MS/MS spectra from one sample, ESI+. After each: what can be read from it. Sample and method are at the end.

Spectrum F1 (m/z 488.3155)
81.0699 = 6 (C6H9+)
95.0855 = 8 (C7H11+)
107.0492 = 100 (C7H7O+)
109.1012 = 9 (C8H13+)
119.0856 = 9 (C9H11+)
121.1012 = 7
133.0648 = 11 (C9H9O+)
145.1012 = 7 (C11H13+)
150.0912 = 7 (C9H12NO+)
157.1013 = 6 (C12H13+)
159.1169 = 6 (C12H15+)
168.1019 = 53 (C9H14NO2+)
169.1021 = 8 (C13H13+)
171.1169 = 7 (C13H15+)
173.1325 = 6 (C13H17+)
183.1169 = 9 (C14H15+)
185.1327 = 6 (C14H17+)
209.1325 = 11 (C16H17+)
211.1481 = 9 (C16H19+)
223.1482 = 6 (C17H19+)
227.1790 = 6 (C17H23+)
232.0605 = 8
239.1797 = 6 (C18H23+)
241.1951 = 8 (C18H25+)
279.2107 = 43 (C21H27+)
293.2264 = 12 (C22H29+)
321.2205 = 10 (C23H29O+)
488.3177 = 56 (C32H42NO3+ precursor)
Tentative composition C32H42NO3+. Estimated probability 0.60. RT = 369 s

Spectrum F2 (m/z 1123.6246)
107.0491 = 69 (C7H7O+)
119.0855 = 16 (C9H11+)
126.0185 = 17
147.1168 = 22
171.1167 = 21 (C13H15+)
183.1168 = 16 (C14H15+)
185.1324 = 18 (C14H17+)
227.1792 = 20 (C17H23+)
233.0444 = 19 (C12H9O5+)
293.2260 = 43 (C22H29+)
294.2326 = 17
295.2412 = 22 (C22H31+)
321.2208 = 22 (C23H29O+)
347.2366 = 35 (C25H31O+)
375.2319 = 19 (C26H31O2+)
403.2287 = 18
418.2384 = 17
420.2530 = 22
446.2318 = 23
481.2735 = 29 (C33H37O3+)
491.2581 = 16 (C34H35O3+)
508.2845 = 16
509.2686 = 62 (C34H37O4+)
526.2952 = 99
527.2947 = 23
544.3057 = 62
562.3156 = 100
563.3190 = 18
Tentative composition C55H95O23+. Estimated probability 0.58. RT = 370 s

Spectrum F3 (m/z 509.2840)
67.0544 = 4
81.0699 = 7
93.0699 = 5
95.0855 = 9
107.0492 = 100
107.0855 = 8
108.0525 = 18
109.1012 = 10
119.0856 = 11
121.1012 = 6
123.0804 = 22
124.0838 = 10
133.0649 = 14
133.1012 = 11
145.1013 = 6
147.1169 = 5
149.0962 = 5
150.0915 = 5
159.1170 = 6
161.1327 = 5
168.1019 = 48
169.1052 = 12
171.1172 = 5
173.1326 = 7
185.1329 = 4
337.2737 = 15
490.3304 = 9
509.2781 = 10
Small ions: 173.1326 C13H17+, 171.1172 C13H15+, 159.1170 C12H15+, 150.0915 C9H12NO+, 145.1013 C11H13+, 123.0804 C8H11O+, 119.0856 C9H11+, 109.1012 C8H13+, 107.0855 C8H11+, 107.0492 C7H7O+, 95.0855 C7H11+, 81.0699 C6H9+. No formula scored well. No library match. RT = 370 s

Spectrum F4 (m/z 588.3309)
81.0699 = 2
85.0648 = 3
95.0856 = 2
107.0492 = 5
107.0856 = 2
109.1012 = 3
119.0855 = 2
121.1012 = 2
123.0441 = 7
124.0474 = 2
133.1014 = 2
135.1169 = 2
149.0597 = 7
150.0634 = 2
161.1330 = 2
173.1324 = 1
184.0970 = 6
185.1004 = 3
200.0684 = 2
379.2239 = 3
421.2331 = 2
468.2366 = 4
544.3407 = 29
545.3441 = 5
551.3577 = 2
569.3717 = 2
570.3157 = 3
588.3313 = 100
Precursor loses CO2 to 544.3407. Small ions: 173.1324 C13H17+, 161.1330 C12H17+, 123.0441 C7H7O2+, 119.0855 C9H11+, 109.1012 C8H13+, 107.0856 C8H11+, 107.0492 C7H7O+, 95.0856 C7H11+, 85.0648 C5H9O+, 81.0699 C6H9+. Candidate ion formulas, none certain: C28H50N3O8S+ 0.26. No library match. RT = 372 s

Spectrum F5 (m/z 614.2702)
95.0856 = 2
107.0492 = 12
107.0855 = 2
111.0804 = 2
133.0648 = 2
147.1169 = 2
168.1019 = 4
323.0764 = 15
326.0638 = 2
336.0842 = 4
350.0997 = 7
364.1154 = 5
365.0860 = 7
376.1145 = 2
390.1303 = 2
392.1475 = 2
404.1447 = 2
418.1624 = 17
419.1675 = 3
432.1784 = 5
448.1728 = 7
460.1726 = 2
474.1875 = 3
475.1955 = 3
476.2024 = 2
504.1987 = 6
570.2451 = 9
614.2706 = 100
Small ions: 111.0804 C7H11O+, 107.0855 C8H11+, 107.0492 C7H7O+, 95.0856 C7H11+. Candidate ion formulas, none certain: C31H40N3O10+ 0.10. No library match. RT = 374 s

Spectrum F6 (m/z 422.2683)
95.0855 = 5 (C7H11+)
107.0491 = 63 (C7H7O+)
107.0855 = 5 (C8H11+)
119.0855 = 5 (C9H11+)
121.1012 = 7
133.0648 = 6 (C9H9O+)
135.1169 = 4
150.0913 = 4 (C9H12NO+)
157.1012 = 15 (C12H13+)
159.1168 = 10 (C12H15+)
168.1019 = 39 (C9H14NO2+)
171.1167 = 21 (C13H15+)
173.1324 = 11 (C13H17+)
185.1324 = 9 (C14H17+)
194.0813 = 4 (C10H12NO3+)
213.1637 = 100 (C16H21+)
214.1672 = 11
227.1793 = 14 (C17H23+)
229.1949 = 13 (C17H25+)
255.1743 = 14 (C18H23O+)
422.2704 = 25 (C27H36NO3+ precursor)
Tentative composition C27H36NO3+. This ion alone may not settle the call. Estimated probability 0.90. RT = 375 s

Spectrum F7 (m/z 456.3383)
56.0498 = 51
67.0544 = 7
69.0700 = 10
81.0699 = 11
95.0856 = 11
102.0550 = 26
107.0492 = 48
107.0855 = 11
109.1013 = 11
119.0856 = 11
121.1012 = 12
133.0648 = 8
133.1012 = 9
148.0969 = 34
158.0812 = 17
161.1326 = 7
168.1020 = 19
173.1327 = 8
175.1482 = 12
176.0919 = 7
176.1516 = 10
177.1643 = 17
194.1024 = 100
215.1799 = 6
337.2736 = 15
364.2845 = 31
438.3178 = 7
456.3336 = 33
Small ions: 173.1327 C13H17+, 161.1326 C12H17+, 158.0812 C7H12NO3+, 148.0969 C6H14NO3+, 119.0856 C9H11+, 109.1013 C8H13+, 107.0855 C8H11+, 107.0492 C7H7O+, 102.0550 C4H8NO2+, 95.0856 C7H11+, 81.0699 C6H9+, 69.0700 C5H9+, 67.0544 C5H7+, 56.0498 C3H6N+. No formula scored well. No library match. RT = 385 s

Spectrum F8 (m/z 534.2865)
81.0699 = 7 (C6H9+)
95.0856 = 11 (C7H11+)
107.0492 = 100 (C7H7O+)
107.0855 = 11 (C8H11+)
108.0525 = 16
109.1012 = 12 (C8H13+)
119.0856 = 10 (C9H11+)
121.1011 = 7
133.0648 = 14 (C9H9O+)
133.1012 = 11
135.1169 = 7
147.1169 = 11
150.0912 = 8 (C9H12NO+)
157.1014 = 7 (C12H13+)
159.1170 = 11 (C12H15+)
161.1326 = 9 (C12H17+)
168.1019 = 38 (C9H14NO2+)
169.1048 = 9
171.1170 = 8 (C13H15+)
173.1327 = 10 (C13H17+)
281.2262 = 11 (C21H29+)
282.2297 = 16
306.2295 = 11
324.2401 = 11
366.2499 = 7
515.3358 = 14
516.2783 = 8
516.3467 = 9
C32H40NO6+; most likely C32H39NO6 as [M+H]+. No structure assigned. This scan alone may not settle the call. Estimated probability 0.81. RT = 387 s

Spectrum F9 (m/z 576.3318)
81.0700 = 19 (C6H9+)
93.0699 = 12 (C7H9+)
95.0856 = 23 (C7H11+)
107.0492 = 100 (C7H7O+)
107.0856 = 22 (C8H11+)
109.0648 = 11 (C7H9O+)
109.1013 = 24 (C8H13+)
119.0856 = 28 (C9H11+)
121.1013 = 17
123.1169 = 14 (C9H15+)
133.1013 = 34
135.1169 = 12
145.1014 = 14 (C11H13+)
147.1169 = 32
157.1012 = 12 (C12H13+)
159.1170 = 13 (C12H15+)
171.1169 = 21 (C13H15+)
173.1326 = 19 (C13H17+)
183.1169 = 12 (C14H15+)
185.1325 = 14 (C14H17+)
227.1795 = 17 (C17H23+)
253.1588 = 11 (C18H21O+)
293.2260 = 19 (C22H29+)
321.2206 = 14 (C23H29O+)
347.2372 = 12 (C25H31O+)
509.2691 = 18 (C34H37O4+ loss of CH9NO2)
526.2966 = 13 (C34H40NO4+ loss of CH6O2)
558.2809 = 14
Tentative composition C35H46NO6+. Estimated probability 0.57. RT = 390 s

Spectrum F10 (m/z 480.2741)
58.0654 = 7 (C3H8N+)
67.0544 = 8 (C5H7+)
69.0700 = 13 (C5H9+)
81.0699 = 12 (C6H9+)
83.0855 = 11 (C6H11+)
95.0855 = 15 (C7H11+)
97.1012 = 8 (C7H13+)
107.0491 = 67 (C7H7O+)
107.0855 = 7 (C8H11+)
109.1012 = 11 (C8H13+)
119.0855 = 10 (C9H11+)
121.1012 = 10
135.1168 = 7
144.1019 = 64 (C7H14NO2+)
168.1019 = 9 (C9H14NO2+)
173.1325 = 6 (C13H17+)
191.0703 = 10 (C11H11O3+)
227.1794 = 11 (C17H23+)
229.1950 = 16 (C17H25+)
253.1589 = 13 (C18H21O+)
255.1744 = 17 (C18H23O+)
339.2891 = 100
340.2925 = 15
444.2534 = 9 (C29H34NO3+ loss of 2 H2O)
445.2371 = 17 (C29H33O4+ loss of H2O + NH3)
462.2604 = 16
463.2514 = 7
480.2678 = 13
The ion is C29H38NO5+. Estimated probability 0.96. RT = 391 s

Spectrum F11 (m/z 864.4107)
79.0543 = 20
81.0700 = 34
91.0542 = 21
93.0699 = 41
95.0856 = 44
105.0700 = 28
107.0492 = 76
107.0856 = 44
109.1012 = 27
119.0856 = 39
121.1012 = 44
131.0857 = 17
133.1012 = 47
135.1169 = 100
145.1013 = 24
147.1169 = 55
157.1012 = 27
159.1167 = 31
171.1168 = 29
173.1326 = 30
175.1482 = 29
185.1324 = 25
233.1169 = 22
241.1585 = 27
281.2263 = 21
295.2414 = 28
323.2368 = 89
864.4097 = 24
Small ions: 173.1326 C13H17+, 171.1168 C13H15+, 159.1167 C12H15+, 157.1012 C12H13+, 145.1013 C11H13+, 131.0857 C10H11+, 119.0856 C9H11+, 109.1012 C8H13+, 107.0856 C8H11+, 107.0492 C7H7O+, 105.0700 C8H9+, 95.0856 C7H11+, 93.0699 C7H9+, 91.0542 C7H7+, 81.0700 C6H9+, 79.0543 C6H7+. Possible markers: 91.0542 (benzyl or tropylium). No formula scored well. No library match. RT = 394 s

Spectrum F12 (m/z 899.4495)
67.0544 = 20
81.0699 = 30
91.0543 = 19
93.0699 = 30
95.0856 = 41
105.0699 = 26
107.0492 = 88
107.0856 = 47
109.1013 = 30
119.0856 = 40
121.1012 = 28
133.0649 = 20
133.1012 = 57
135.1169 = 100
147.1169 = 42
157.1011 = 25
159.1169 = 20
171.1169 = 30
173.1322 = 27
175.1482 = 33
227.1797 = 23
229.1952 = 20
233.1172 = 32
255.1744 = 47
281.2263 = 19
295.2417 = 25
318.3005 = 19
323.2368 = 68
Small ions: 173.1322 C13H17+, 171.1169 C13H15+, 159.1169 C12H15+, 157.1011 C12H13+, 119.0856 C9H11+, 109.1013 C8H13+, 107.0856 C8H11+, 107.0492 C7H7O+, 105.0699 C8H9+, 95.0856 C7H11+, 93.0699 C7H9+, 91.0543 C7H7+, 81.0699 C6H9+, 67.0544 C5H7+. Possible markers: 91.0543 (benzyl or tropylium). No formula scored well. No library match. RT = 394 s

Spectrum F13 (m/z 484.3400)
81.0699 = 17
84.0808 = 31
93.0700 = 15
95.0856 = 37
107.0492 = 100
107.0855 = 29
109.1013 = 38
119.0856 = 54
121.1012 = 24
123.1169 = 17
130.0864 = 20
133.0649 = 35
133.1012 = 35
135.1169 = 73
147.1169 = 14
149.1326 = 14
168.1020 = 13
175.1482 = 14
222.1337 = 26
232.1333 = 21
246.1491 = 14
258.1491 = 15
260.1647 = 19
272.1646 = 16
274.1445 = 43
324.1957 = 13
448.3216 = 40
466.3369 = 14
Small ions: 149.1326 C11H17+, 130.0864 C6H12NO2+, 123.1169 C9H15+, 119.0856 C9H11+, 109.1013 C8H13+, 107.0855 C8H11+, 107.0492 C7H7O+, 95.0856 C7H11+, 93.0700 C7H9+, 84.0808 C5H10N+, 81.0699 C6H9+. Possible markers: 84.0808 (lysine or pipecolate immonium). Candidate ion formulas, none certain: C23H51NO7P+ 0.43. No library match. RT = 397 s

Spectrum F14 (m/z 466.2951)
81.0700 = 10 (C6H9+)
93.0699 = 11 (C7H9+)
95.0856 = 18 (C7H11+)
105.0700 = 14 (C8H9+)
107.0492 = 100 (C7H7O+)
107.0856 = 20 (C8H11+)
109.1012 = 24 (C8H13+)
119.0856 = 55 (C9H11+)
121.1013 = 11
133.0649 = 47 (C9H9O+)
133.1012 = 15
135.1169 = 38
147.1169 = 10
149.1325 = 9 (C11H17+)
159.1169 = 11 (C12H15+)
173.1325 = 10 (C13H17+)
175.1482 = 41 (C13H19+)
192.1020 = 11 (C11H14NO2+)
201.1640 = 16 (C15H21+)
215.1797 = 10 (C16H23+)
218.0813 = 64 (C12H12NO3+)
232.1333 = 9 (C14H18NO2+)
234.1125 = 14 (C13H16NO3+)
239.1794 = 13 (C18H23+)
260.1647 = 10 (C16H22NO2+)
274.1441 = 14 (C16H20NO3+)
448.3317 = 20
466.2943 = 55 (C29H40NO4+ precursor)
Tentative composition C29H40NO4+. Estimated probability 0.59. RT = 397 s

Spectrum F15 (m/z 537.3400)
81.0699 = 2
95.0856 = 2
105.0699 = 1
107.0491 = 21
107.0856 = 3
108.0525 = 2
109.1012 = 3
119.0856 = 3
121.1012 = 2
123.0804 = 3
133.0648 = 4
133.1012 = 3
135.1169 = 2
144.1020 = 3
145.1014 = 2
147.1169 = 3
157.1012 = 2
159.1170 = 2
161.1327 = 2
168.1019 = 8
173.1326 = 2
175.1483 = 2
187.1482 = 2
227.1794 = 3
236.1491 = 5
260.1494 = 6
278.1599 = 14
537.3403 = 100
Small ions: 173.1326 C13H17+, 161.1327 C12H17+, 159.1170 C12H15+, 157.1012 C12H13+, 145.1014 C11H13+, 144.1020 C7H14NO2+, 123.0804 C8H11O+, 119.0856 C9H11+, 109.1012 C8H13+, 107.0856 C8H11+, 107.0491 C7H7O+, 105.0699 C8H9+, 95.0856 C7H11+, 81.0699 C6H9+. No formula scored well. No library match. RT = 400 s

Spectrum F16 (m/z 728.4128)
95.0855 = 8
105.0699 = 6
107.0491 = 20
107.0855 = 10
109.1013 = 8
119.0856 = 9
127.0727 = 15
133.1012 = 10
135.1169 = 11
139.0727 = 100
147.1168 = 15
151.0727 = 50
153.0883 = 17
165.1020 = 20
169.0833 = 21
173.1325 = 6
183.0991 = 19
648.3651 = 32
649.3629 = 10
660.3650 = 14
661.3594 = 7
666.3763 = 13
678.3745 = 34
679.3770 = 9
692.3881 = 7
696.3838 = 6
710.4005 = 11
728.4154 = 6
Small ions: 173.1325 C13H17+, 165.1020 C9H13N2O+, 119.0856 C9H11+, 109.1013 C8H13+, 107.0855 C8H11+, 107.0491 C7H7O+, 105.0699 C8H9+, 95.0855 C7H11+. Candidate ion formulas, none certain: C40H54N7O6+ 0.18; C42H59NNaO8+ 0.12. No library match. RT = 402 s

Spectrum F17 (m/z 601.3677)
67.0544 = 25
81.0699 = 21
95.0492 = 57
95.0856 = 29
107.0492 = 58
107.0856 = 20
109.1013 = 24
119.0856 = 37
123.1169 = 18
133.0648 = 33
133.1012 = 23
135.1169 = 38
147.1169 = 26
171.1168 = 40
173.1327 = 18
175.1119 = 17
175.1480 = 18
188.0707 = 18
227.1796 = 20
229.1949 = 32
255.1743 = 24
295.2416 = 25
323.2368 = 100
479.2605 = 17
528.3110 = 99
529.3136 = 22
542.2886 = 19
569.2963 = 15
Small ions: 173.1327 C13H17+, 171.1168 C13H15+, 123.1169 C9H15+, 119.0856 C9H11+, 109.1013 C8H13+, 107.0856 C8H11+, 107.0492 C7H7O+, 95.0856 C7H11+, 95.0492 C6H7O+, 81.0699 C6H9+, 67.0544 C5H7+. No formula scored well. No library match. RT = 403 s

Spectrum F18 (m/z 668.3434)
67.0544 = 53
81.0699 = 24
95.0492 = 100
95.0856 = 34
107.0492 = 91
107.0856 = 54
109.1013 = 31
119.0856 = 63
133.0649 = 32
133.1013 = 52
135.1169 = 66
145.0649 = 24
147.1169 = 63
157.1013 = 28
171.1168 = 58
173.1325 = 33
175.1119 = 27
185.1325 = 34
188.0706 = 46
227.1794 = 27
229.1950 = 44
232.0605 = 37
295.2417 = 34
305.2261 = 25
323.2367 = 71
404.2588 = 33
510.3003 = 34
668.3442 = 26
Candidate ion formulas, none certain: C37H50NO10+ 0.56. Under C37H50NO10+: fragment formulas: 510.3003 C34H40NO3+, 404.2588 C27H34NO2+, 323.2367 C23H31O+, 305.2261 C23H29+, 295.2417 C22H31+, 232.0605 C12H10NO4+, 229.1950 C17H25+, 227.1794 C17H23+, 188.0706 C11H10NO2+, 185.1325 C14H17+, 175.1119 C12H15O+, 173.1325 C13H17+, 171.1168 C13H15+, 157.1013 C12H13+, 145.0649 C10H9O+, 133.0649 C9H9O+, 119.0856 C9H11+, 109.1013 C8H13+, 107.0856 C8H11+, 107.0492 C7H7O+, 95.0856 C7H11+, 95.0492 C6H7O+, 81.0699 C6H9+, 67.0544 C5H7+. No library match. RT = 404 s

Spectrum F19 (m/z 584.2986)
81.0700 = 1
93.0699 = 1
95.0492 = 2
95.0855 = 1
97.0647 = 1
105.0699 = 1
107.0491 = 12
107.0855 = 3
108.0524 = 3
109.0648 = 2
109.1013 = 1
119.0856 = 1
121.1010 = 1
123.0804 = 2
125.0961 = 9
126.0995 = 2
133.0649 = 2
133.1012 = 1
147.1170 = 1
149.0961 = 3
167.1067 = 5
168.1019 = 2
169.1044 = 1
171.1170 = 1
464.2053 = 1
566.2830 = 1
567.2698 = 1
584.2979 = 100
Candidate ion formulas, none certain: C29H47NO9P+ 0.77; C31H42N3O8+ 0.10. Under C29H47NO9P+: fragments: 567.2698 C29H44O9P+, 464.2053 C20H35NO9P+, 171.1170 C13H15+, 168.1019 C9H14NO2+, 167.1067 C10H15O2+, 149.0961 C10H13O+, 133.0649 C9H9O+, 125.0961 C8H13O+, 123.0804 C8H11O+, 119.0856 C9H11+, 109.1013 C8H13+, 109.0648 C7H9O+, 107.0855 C8H11+, 107.0491 C7H7O+, 105.0699 C8H9+, 97.0647 C6H9O+, 95.0855 C7H11+, 95.0492 C6H7O+, 93.0699 C7H9+, 81.0700 C6H9+. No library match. RT = 404 s

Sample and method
Sample origin: Alternaria
Instrument: Q Exactive
Extract: ethyl acetate
Method: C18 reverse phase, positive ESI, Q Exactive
Time: 3 weeks
Material: fungal culture extract
Project: Chemical and Genetic Fungal Diversity
